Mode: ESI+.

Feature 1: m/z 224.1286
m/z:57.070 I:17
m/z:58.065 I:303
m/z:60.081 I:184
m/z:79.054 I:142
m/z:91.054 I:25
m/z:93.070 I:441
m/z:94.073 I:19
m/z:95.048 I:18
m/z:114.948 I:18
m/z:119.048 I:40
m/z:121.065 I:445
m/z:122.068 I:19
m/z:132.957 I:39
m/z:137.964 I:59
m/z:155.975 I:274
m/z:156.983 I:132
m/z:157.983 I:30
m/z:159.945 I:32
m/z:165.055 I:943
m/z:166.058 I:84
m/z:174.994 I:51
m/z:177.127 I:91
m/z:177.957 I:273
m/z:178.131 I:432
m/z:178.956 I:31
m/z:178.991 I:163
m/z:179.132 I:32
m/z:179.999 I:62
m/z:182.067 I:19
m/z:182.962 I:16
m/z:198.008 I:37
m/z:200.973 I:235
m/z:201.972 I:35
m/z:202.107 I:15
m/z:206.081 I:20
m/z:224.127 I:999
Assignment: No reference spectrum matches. Ranked ion formulas (unconfirmed): C12H18NO3+, score 0.46. Precursor loses C3H9N to 165.055. Fragments with one fitting formula: 121.065 C8H9O+, 93.070 C7H9+, 79.054 C6H7+, 60.081 C3H10N+, 58.065 C3H8N+. Observed at 4.5 min. Collision energy 30.

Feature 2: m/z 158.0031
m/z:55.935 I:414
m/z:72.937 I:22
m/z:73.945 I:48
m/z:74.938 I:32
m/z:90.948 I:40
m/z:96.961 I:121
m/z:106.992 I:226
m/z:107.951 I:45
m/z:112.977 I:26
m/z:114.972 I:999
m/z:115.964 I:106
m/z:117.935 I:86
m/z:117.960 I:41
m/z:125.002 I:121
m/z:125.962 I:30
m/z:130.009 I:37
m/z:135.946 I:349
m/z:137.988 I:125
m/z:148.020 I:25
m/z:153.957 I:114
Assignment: Likely inorganic or metal-containing ion. Observed at 4.5 min. Collision energy 30.

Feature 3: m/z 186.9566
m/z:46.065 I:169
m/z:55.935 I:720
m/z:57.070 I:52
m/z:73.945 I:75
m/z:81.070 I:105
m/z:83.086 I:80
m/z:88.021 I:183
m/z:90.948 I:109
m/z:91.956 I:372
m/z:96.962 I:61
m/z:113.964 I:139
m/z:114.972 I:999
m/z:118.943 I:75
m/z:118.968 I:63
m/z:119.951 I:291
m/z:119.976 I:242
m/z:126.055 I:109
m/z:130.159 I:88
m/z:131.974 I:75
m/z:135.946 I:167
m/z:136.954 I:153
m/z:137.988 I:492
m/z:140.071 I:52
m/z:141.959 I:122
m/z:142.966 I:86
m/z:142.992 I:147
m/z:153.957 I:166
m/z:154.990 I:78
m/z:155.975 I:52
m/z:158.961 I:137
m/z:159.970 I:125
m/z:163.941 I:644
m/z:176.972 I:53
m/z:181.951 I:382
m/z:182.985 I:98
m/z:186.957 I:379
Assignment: Likely inorganic or metal-containing ion. Observed at 4.5 min. Collision energy 30.

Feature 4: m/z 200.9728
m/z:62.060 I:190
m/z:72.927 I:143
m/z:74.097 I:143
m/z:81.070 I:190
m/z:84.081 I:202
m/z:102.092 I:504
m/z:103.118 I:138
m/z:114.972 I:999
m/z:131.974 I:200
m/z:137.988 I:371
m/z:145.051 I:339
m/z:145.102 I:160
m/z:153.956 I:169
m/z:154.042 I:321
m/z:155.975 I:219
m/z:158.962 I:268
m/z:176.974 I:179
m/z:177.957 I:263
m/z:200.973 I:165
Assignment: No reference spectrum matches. No confident formula. Precursor loses C2H2O to 158.962, C3H2O3 to 114.972. Observed at 4.5 min. Collision energy 30.

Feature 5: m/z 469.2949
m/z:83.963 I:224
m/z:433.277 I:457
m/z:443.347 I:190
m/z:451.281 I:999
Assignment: Best ion formula, uncertain: C29H41O5+. A better scan would help confirm this. Observed at 4.5 min. Collision energy 30.

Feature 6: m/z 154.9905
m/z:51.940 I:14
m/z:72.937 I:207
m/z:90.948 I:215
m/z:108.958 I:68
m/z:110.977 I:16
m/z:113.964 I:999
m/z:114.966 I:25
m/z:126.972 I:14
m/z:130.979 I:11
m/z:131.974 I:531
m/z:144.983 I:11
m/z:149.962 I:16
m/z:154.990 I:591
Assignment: Likely inorganic or metal-containing ion. Observed at 4.5 min. Collision energy 30.

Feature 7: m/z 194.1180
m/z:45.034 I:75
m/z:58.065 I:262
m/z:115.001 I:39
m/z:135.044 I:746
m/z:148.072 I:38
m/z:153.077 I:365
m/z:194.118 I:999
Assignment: [M]+ of C11H16NO2; best candidate, uncertain: (4-carboxyphenyl)methyl-trimethylazanium, C[N+](C)(C)Cc1ccc(C(=O)O)cc1. Observed at 4.5 min. Collision energy 30.
Peaks: 45.034: C2H5O+ (C9H11NO lost); 58.065: C3H8N+ (C8H8O2 lost); 135.044: C8H7O2+ (C3H9N lost); 194.118: precursor
Candidates for C11H16NO2 [M]+, with the chance of each: (4-carboxyphenyl)methyl-trimethylazanium, C[N+](C)(C)Cc1ccc(C(=O)O)cc1 54%; (3-carboxyphenyl)methyl-trimethylazanium, C[N+](C)(C)Cc1cccc(C(=O)O)c1 6%; none of these 40%

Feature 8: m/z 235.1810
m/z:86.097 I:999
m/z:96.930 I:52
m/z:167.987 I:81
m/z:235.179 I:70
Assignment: C14H23N2O+; most likely C14H22N2O as [M+H]+. No structure assigned. Observed at 4.5 min. Collision energy 30.
Peaks: 86.097: C5H12N+ (C9H11NO lost); 235.179: precursor

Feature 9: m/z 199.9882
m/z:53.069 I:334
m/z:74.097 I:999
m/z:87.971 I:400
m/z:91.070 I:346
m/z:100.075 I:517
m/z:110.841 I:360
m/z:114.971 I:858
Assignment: Probably not a sample metabolite as such: iron adduct ion, FeC5H8N2O3+. A better scan would help confirm this. Observed at 4.5 min. Collision energy 30.

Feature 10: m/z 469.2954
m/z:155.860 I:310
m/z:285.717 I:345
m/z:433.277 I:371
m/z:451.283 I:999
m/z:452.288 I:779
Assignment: Best ion formula, uncertain: C29H41O5+. Observed at 4.5 min. Collision energy 30.

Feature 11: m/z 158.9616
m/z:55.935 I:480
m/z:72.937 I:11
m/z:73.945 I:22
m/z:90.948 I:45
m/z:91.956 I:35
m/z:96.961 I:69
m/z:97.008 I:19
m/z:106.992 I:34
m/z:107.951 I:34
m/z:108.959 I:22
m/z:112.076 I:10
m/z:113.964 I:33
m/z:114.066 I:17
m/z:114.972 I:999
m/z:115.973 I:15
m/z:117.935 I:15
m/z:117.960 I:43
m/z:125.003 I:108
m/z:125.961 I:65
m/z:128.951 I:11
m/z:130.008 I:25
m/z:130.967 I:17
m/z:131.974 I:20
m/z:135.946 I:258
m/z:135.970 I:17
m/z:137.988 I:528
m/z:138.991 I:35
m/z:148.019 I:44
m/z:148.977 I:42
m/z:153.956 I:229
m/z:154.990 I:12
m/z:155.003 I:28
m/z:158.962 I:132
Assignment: Likely inorganic or metal-containing ion. Observed at 4.5 min. Collision energy 30.

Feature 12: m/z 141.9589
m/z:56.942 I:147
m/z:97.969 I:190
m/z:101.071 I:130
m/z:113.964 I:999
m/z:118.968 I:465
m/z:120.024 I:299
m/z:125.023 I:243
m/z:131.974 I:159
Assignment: Likely inorganic or metal-containing ion. Observed at 4.5 min. Collision energy 30.

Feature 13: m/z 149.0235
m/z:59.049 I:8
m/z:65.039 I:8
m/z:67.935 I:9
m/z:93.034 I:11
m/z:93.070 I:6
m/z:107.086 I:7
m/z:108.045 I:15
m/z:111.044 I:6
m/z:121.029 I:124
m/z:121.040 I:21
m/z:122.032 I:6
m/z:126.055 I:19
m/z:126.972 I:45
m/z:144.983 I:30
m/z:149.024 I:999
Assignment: Composition C8H5O3+; not identified further. Observed at 4.5 min. Collision energy 30.

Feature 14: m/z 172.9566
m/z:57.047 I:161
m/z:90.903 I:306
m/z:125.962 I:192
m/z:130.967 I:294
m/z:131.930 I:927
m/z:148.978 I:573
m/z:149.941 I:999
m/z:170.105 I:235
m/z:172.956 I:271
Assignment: Likely inorganic or metal-containing ion. The spectrum may be mixed. Observed at 4.5 min. Collision energy 30.

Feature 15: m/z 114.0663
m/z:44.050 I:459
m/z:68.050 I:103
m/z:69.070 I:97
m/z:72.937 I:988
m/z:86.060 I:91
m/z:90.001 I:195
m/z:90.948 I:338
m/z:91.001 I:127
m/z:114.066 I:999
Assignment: Best ion formula, uncertain: C4H8N3O+. This spectrum alone may not be enough to confirm it. The spectrum may be mixed. Observed at 4.5 min. Collision energy 30.

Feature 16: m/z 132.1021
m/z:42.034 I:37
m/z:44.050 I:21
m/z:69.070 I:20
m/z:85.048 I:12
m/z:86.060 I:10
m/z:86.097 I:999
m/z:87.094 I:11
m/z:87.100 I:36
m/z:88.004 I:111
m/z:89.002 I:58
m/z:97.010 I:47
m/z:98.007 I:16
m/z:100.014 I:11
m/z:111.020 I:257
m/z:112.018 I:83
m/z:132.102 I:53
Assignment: C6H14NO2+; most likely C6H13NO2 as [M+H]+. No structure assigned. Class: Carboxylic acids and derivatives. A better scan would help confirm this. Observed at 4.5 min. Collision energy 30.
Peaks: 86.097: C5H12N+ (CH2O2 lost); 132.102: precursor
Candidates for C6H13NO2 [M+H]+, with the chance of each: Leucine, CC(C)CC(N)C(=O)O 12%; Isoleucine, CCC(C)C(N)C(=O)O 6%; Norleucine, CCCCC(N)C(=O)O 4%; none of these 78%

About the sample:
Source: Staphylococcus xylosus
Instrument: Thermo Orbitrap Exploris 120
Strain: isolate E63
Method: positive ion mode
Treatment: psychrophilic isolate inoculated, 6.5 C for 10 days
Material: sterilized milk culture
Group: psychrophile
Sample: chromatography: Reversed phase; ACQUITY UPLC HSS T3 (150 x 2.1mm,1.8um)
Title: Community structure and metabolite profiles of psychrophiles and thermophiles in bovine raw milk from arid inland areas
